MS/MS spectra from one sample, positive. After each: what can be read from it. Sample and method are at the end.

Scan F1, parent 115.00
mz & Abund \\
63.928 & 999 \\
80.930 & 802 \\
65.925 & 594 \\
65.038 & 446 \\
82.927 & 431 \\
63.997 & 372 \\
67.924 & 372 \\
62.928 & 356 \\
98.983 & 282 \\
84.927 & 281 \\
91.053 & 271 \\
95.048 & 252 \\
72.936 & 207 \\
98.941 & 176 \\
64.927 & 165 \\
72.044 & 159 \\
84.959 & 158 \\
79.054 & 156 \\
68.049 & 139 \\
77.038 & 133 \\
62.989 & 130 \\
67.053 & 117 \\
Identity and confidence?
Reads as inorganic or metal-containing ion. Estimated probability 0.80. Eluted at 0.7 min.

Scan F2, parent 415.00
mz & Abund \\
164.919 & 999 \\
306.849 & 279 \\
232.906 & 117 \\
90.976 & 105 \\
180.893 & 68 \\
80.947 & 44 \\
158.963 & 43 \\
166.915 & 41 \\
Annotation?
Reads as inorganic or metal-containing ion. Estimated probability 0.80. Eluted at 0.7 min.

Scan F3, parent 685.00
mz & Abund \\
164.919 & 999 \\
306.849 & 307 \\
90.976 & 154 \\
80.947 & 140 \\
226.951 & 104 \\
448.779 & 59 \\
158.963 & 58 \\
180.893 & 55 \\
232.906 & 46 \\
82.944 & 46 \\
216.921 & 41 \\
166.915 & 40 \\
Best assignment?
Reads as inorganic or metal-containing ion. This scan alone may not settle the call. Estimated probability 0.78. Eluted at 0.7 min.

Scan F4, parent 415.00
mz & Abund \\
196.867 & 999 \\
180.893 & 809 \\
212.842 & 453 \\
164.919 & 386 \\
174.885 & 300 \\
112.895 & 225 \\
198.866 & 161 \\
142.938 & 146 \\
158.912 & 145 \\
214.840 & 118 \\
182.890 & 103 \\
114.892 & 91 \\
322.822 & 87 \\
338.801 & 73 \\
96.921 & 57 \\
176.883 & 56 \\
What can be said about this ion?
Reads as inorganic or metal-containing ion. This scan alone may not settle the call. Estimated probability 0.78. Eluted at 0.7 min.

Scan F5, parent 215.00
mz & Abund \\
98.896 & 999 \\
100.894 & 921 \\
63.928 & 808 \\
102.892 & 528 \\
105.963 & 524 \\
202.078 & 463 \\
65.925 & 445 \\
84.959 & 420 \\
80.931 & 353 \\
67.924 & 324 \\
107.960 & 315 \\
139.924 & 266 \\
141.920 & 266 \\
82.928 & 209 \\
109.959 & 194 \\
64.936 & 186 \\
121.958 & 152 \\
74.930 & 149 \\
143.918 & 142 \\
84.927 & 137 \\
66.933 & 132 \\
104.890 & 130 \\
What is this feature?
Reads as inorganic or metal-containing ion. Estimated probability 0.80. Eluted at 0.7 min.

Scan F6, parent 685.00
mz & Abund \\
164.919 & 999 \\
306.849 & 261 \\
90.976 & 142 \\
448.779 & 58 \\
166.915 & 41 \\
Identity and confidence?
Reads as inorganic or metal-containing ion. This scan alone may not settle the call. Estimated probability 0.78. Eluted at 0.7 min.

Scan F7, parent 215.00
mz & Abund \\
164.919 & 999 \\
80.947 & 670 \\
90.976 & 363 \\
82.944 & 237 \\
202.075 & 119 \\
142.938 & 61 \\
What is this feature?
Reads as inorganic or metal-containing ion. Estimated probability 0.80. Eluted at 0.7 min.

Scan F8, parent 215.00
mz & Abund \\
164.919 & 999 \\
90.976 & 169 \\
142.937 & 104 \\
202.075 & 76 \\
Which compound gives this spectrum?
Reads as inorganic or metal-containing ion. Estimated probability 0.80. Eluted at 0.7 min.

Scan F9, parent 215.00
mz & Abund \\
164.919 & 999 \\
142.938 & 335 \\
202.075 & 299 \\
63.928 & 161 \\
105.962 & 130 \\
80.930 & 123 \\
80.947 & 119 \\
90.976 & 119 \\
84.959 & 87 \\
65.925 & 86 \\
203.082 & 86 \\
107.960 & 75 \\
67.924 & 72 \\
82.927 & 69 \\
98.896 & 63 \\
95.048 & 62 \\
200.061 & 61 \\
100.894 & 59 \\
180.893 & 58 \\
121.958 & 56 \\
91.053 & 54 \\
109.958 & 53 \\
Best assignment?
Reads as inorganic or metal-containing ion. Estimated probability 0.80. Eluted at 0.7 min.

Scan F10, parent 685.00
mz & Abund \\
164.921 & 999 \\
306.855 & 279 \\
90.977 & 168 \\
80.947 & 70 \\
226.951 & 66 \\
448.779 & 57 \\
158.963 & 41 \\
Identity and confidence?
Reads as inorganic or metal-containing ion. This scan alone may not settle the call. Estimated probability 0.78. Eluted at 0.7 min.

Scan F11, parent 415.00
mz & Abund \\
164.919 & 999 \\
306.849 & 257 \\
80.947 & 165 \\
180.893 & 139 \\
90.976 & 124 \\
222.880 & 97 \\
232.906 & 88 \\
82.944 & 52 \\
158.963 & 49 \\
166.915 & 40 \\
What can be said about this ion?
Reads as inorganic or metal-containing ion. Estimated probability 0.80. Eluted at 0.7 min.

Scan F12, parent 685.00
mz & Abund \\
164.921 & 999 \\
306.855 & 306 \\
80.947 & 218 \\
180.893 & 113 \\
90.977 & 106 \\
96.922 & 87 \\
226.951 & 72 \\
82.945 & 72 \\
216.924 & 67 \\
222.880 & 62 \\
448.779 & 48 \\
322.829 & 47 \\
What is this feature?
Reads as inorganic or metal-containing ion. This scan alone may not settle the call. Estimated probability 0.78. Eluted at 0.7 min.

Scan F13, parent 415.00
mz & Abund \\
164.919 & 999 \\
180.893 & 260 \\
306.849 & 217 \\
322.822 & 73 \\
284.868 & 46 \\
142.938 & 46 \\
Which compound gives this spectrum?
Reads as inorganic or metal-containing ion. Estimated probability 0.80. Eluted at 0.7 min.

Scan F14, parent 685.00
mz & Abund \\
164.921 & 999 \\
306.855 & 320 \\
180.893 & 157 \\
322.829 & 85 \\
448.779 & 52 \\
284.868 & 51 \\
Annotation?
Reads as inorganic or metal-containing ion. Estimated probability 0.80. Eluted at 0.7 min.

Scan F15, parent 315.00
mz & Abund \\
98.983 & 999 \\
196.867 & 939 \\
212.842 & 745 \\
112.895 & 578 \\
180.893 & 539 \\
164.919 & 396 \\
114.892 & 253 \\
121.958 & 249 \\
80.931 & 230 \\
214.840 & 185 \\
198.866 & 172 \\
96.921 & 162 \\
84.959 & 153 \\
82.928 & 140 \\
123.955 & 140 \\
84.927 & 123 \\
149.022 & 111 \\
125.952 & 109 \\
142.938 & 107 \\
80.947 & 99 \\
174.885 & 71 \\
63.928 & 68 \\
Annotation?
Reads as inorganic or metal-containing ion. Estimated probability 0.80. Eluted at 0.7 min.

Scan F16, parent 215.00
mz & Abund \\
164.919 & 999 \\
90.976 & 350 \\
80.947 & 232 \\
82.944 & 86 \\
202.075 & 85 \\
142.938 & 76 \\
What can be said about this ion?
Reads as inorganic or metal-containing ion. Estimated probability 0.80. Eluted at 0.7 min.

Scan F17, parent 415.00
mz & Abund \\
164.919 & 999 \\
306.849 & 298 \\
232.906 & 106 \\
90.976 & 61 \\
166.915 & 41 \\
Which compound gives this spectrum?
Reads as inorganic or metal-containing ion. Estimated probability 0.80. Eluted at 0.7 min.

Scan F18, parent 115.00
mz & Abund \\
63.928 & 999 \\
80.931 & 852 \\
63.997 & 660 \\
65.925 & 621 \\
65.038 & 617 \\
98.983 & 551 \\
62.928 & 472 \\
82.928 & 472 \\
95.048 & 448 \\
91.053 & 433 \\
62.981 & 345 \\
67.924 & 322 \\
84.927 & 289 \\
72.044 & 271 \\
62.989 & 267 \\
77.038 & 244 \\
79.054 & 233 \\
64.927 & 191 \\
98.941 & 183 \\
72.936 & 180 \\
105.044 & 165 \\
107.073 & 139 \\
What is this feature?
Reads as inorganic or metal-containing ion. Estimated probability 0.80. Eluted at 0.7 min.

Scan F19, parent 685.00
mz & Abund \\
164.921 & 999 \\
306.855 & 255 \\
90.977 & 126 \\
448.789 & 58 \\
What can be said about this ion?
Reads as inorganic or metal-containing ion. This scan alone may not settle the call. Estimated probability 0.78. Eluted at 0.7 min.

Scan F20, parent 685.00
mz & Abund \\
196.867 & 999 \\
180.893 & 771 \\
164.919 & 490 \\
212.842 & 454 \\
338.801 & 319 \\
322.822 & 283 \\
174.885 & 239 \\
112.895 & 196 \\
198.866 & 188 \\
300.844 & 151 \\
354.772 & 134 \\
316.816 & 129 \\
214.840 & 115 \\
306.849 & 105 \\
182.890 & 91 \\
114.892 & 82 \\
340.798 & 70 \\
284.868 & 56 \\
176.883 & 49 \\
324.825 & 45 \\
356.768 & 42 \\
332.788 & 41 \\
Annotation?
Reads as inorganic or metal-containing ion. Estimated probability 0.80. Eluted at 0.7 min.

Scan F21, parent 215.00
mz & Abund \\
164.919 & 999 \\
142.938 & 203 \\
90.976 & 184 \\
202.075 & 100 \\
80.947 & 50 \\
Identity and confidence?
Reads as inorganic or metal-containing ion. Estimated probability 0.80. Eluted at 0.7 min.

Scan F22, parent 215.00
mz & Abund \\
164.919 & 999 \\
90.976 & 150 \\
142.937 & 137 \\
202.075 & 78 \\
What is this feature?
Reads as inorganic or metal-containing ion. Estimated probability 0.80. Eluted at 0.7 min.

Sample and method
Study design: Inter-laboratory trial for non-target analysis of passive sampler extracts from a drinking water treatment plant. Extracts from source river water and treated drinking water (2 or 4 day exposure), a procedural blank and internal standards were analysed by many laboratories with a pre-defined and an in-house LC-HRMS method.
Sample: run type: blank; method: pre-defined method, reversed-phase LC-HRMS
